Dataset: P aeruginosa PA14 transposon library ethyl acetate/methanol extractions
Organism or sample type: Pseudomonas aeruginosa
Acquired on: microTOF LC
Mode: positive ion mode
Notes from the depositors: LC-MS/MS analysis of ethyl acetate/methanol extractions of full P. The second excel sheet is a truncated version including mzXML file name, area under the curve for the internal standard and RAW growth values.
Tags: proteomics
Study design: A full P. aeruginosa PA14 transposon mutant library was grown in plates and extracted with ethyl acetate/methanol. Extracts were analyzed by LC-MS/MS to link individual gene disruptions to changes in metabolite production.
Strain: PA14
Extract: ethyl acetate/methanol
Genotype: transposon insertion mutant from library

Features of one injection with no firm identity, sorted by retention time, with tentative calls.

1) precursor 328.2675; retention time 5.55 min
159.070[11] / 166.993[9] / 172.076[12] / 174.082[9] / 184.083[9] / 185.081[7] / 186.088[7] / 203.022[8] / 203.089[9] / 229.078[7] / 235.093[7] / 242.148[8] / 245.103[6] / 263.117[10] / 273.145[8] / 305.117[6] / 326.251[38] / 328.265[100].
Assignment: Best ion formula, uncertain: C22H34NO+. A better scan would help confirm this.

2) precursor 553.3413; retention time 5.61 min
169.050[6] [C8H9O4+] / 185.013[5] / 211.131[49] / 212.138[7] / 245.038[5] / 253.111[6] / 263.046[5] / 273.145[5] [C15H22NaO3+] / 287.116[7] / 317.120[5] / 357.187[64] / 358.191[12] / 383.200[7] [C18H32NaO7+] / 407.276[48] [C22H40NaO5+] / 408.283[10] / 409.179[7] [C19H30NaO8+] / 409.290[15] / 553.335[100] [C28H50NaO9+ (precursor)].
Assignment: C28H50NaO9+; most likely C28H50O9 as [M+Na]+. No structure assigned. A better scan would help confirm this.
Candidates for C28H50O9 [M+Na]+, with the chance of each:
  CCCCCCC=CCC(CC(=O)OC(CCCCCCC)CC(=O)O)OC1OC(C)C(O)C(O)C1O, p=15%
  CCCCCCCC=CC(CC(=O)O)OC(=O)CC(CCCCCCC)OC1OC(C)C(O)C(O)C1O (in silico), p=5%
  not listed, p=80%

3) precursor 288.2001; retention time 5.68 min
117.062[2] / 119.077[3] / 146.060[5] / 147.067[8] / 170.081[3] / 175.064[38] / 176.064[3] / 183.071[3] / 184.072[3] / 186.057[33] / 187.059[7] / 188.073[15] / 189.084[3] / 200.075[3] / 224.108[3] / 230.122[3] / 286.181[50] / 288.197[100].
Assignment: Reads as calcium adduct ion (CaC17H30N+).

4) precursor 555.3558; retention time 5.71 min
185.008[5] / 203.089[5] / 211.130[33] / 227.096[8] / 239.163[22] / 304.161[5] / 305.147[5] / 313.101[10] / 357.189[57] / 358.189[7] / 385.210[11] / 386.228[5] / 391.153[5] / 409.293[45] [C22H42NaO5+] / 410.302[8] / 425.260[6] / 553.323[5] / 555.353[100] [C28H52NaO9+ (precursor)].
Assignment: [M+Na]+ of C28H52O9; a weak lead is CCCCCCCCCC(CC(=O)O)OC(=O)CC(CCCCCCC)OC1OC(C)C(O)C(O)C1O or something close to it. A better scan would help confirm this.
Candidates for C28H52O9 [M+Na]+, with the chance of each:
  CCCCCCCCCC(CC(=O)O)OC(=O)CC(CCCCCCC)OC1OC(C)C(O)C(O)C1O, p=36%
  CCCCCCCCCC(CC(=O)OC(CCCCCCC)CC(=O)O)OC1OC(C)C(O)C(O)C1O, p=9%
  not listed, p=55%

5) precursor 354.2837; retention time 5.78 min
121.005[6] / 159.065[12] / 160.066[5] / 172.075[45] [C11H10NO+] / 173.080[13] / 186.091[20] [C12H12NO+] / 187.077[4] / 189.939[4] / 207.143[4] / 252.017[4] / 253.132[4] / 257.184[4] / 258.166[5] / 284.201[4] [C19H26NO+ (C5H10 lost)] / 298.221[7] / 336.949[4] / 352.275[7] / 354.279[100].
Assignment: Best ion formula, uncertain: C24H36NO+. A better scan would help confirm this.

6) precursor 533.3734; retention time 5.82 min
81.071[4] / 83.084[6] [C6H11+] / 97.069[11] / 111.113[8] / 115.077[5] / 126.098[4] / 135.118[29] [C10H15+] / 139.145[4] / 153.128[100] [C10H17O+] / 154.129[16] / 163.150[49] [C12H19+] / 164.150[7] / 171.137[50] [C10H19O2+] / 172.142[6] / 181.160[99] [C12H21O+] / 182.163[7] / 189.156[3] / 199.171[40] [C12H23O2+].
Assignment: [M+H]+ of C28H52O9; a weak lead is CCCCCCCCCC(CC(=O)OC(CCCCCCC)CC(=O)O)OC1OC(C)C(O)C(O)C1O or something close to it.
Candidates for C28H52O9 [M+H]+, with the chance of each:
  CCCCCCCCCC(CC(=O)OC(CCCCCCC)CC(=O)O)OC1OC(C)C(O)C(O)C1O, p=26%
  CCCCCCCCCC(CC(=O)O)OC(=O)CC(CCCCCCC)OC1OC(C)C(O)C(O)C1O, p=18%
  not listed, p=56%

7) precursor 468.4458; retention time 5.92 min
84.077[6] / 95.085[6] [C7H11+] / 102.092[12] [C5H12NO+] / 202.200[4] / 245.103[4] / 311.297[54] [C20H39O2+] / 312.294[14] / 313.299[4] / 328.341[6] / 329.335[7] / 346.706[5] / 368.352[100] [C23H46NO2+] / 369.355[27] / 370.358[6] / 394.361[10] / 395.387[4] [C26H51O2+ (C3H7NO lost)] / 412.385[9] / 468.441[29] [C29H58NO3+ (precursor)].
Assignment: [M+H]+ of C29H57NO3; a weak lead is CCCCCCCCCCCCCCCCCC(=O)OCCN1C(C)(C)CC(O)CC1(C)C or something close to it. Class: Fatty Acyls. A better scan would help confirm this.
Candidates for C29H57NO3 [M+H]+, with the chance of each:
  CCCCCCCCCCCCCCCCCC(=O)OCCN1C(C)(C)CC(O)CC1(C)C, p=64%
  not listed, p=36%

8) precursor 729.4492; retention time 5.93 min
159.003[12] / 169.059[10] / 211.124[17] / 241.148[10] / 315.105[55] / 316.107[15] / 317.113[11] / 357.217[20] / 360.174[10] / 385.212[30] / 400.218[11] / 437.326[63] / 438.336[18] / 439.320[17] / 531.281[29] / 583.378[21] [C30H56NaO9+] / 584.388[20] / 729.440[100] [C36H66NaO13+ (precursor)].
Assignment: Best ion formula, uncertain: C36H66NaO13+. A better scan would help confirm this.
Candidates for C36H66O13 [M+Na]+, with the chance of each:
  CCCCCCCCCCCC(CC(=O)OC(CCCCCCC)CC(=O)O)OC1OC(C)C(O)C(O)C1OC1OC(C)C(O)C(O)C1O (in silico), p=12%
  not listed, p=88%

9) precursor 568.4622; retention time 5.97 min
102.092[14] [C5H12NO+] / 123.117[23] [C9H15+] / 125.091[9] / 243.868[12] / 251.188[7] / 284.190[9] / 300.172[6] / 311.295[30] [C20H39O2+] / 312.305[7] / 314.304[11] [C19H40NO2+] / 368.353[100] [C23H46NO2+] / 369.348[28] / 423.289[8] / 449.208[9] / 476.077[8] / 487.409[8] [C32H55O3+ (CH7NO3 lost)] / 566.633[7] / 568.460[9] [C33H62NO6+ (precursor)].
Assignment: Best ion formula, uncertain: C33H62NO6+. A better scan would help confirm this.
Candidates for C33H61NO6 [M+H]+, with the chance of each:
  CCCCCCCCCCCCCCCCCC(=O)OCCN1C(C)(C)CC(OC(=O)CCC(=O)O)CC1(C)C (in silico), p=14%
  not listed, p=86%

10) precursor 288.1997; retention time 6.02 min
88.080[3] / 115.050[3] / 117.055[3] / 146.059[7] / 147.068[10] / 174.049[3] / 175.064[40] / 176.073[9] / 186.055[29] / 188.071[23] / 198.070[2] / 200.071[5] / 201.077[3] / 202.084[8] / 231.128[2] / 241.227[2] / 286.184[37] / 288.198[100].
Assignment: Reads as calcium adduct ion (CaC17H30N+).

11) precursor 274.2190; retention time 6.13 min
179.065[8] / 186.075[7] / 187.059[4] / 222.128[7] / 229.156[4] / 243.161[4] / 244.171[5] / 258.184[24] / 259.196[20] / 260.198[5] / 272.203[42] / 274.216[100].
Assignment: Best ion formula, uncertain: C18H28NO+.

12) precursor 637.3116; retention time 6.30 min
133.103[11] [C10H13+] / 141.077[10] / 147.119[31] / 227.045[10] [C10H12O4P+] / 239.047[15] / 260.995[17] / 295.114[11] [C22H15O+] / 337.022[90] / 338.020[11] / 393.086[61] [C15H23O8P2+] / 394.099[21] / 469.107[28] / 525.178[59] [C25H35O8P2+] / 526.194[13] / 581.242[100] [C29H43O8P2+ (C4H8 lost)] / 582.246[37] / 583.239[11] / 637.304[30] [C33H51O8P2+ (precursor)].
Assignment: [M+H]+ of C33H50O8P2; best candidate, uncertain: CC(C)(C)c1ccc(OP2(=O)OCC3(CO2)COP(=O)(Oc2ccc(C(C)(C)C)cc2C(C)(C)C)OC3)c(C(C)(C)C)c1. A better scan would help confirm this.
Candidates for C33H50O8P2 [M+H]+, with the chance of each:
  CC(C)(C)c1ccc(OP2(=O)OCC3(CO2)COP(=O)(Oc2ccc(C(C)(C)C)cc2C(C)(C)C)OC3)c(C(C)(C)C)c1, p=57%
  not listed, p=43%

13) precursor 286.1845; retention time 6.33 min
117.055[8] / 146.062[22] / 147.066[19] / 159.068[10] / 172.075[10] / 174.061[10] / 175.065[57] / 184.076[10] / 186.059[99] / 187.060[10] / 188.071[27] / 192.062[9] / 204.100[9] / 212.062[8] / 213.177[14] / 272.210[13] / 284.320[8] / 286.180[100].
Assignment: Reads as calcium adduct ion (CaC17H28N+).

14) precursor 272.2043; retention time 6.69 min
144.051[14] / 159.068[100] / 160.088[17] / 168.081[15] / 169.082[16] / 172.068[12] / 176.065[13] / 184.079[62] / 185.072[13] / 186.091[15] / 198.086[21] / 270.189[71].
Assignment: Best ion formula, uncertain: C18H26NO+. A better scan would help confirm this.

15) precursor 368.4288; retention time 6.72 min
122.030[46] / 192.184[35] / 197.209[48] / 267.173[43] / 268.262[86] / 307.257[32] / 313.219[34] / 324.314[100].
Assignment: Best ion formula, uncertain: C25H54N+. A better scan would help confirm this.
